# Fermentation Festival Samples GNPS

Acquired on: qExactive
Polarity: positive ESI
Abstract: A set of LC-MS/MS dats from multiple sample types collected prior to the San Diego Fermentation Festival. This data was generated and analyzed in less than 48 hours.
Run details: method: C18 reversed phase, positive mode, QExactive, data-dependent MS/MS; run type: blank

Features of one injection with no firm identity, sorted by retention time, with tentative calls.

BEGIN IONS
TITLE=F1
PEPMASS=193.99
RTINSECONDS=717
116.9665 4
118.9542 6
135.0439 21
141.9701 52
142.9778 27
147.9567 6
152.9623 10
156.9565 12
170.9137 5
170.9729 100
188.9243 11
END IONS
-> Likely inorganic or metal-containing ion.

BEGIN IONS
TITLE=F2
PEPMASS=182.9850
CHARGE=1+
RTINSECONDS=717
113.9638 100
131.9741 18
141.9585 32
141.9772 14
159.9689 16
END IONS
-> Likely inorganic or metal-containing ion.

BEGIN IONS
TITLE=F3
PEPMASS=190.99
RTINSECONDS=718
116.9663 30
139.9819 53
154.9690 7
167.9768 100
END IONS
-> Likely inorganic or metal-containing ion.

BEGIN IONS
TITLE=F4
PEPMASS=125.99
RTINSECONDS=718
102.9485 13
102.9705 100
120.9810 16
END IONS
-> Likely inorganic or metal-containing ion.

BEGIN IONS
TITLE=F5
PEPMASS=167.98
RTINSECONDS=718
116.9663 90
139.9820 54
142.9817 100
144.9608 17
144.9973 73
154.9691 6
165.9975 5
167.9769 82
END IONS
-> Likely inorganic or metal-containing ion.

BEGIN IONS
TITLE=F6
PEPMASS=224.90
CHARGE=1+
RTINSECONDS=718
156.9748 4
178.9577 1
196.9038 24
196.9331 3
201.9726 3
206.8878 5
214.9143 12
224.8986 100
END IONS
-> Likely inorganic or metal-containing ion.

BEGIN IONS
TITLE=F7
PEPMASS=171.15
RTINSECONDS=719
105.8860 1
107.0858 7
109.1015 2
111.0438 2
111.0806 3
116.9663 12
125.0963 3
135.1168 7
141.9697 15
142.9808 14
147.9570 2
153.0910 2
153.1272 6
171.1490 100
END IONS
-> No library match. Formula: undetermined. Fragments with one fitting formula: 109.1015 C8H13+.

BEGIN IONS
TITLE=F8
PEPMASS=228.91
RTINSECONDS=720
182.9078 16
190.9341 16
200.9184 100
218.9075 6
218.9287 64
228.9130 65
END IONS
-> Likely inorganic or metal-containing ion.

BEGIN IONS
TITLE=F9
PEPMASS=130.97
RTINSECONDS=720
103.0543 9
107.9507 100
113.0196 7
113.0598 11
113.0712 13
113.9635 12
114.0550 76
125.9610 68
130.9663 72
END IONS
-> Likely inorganic or metal-containing ion. This scan alone may not settle the call.
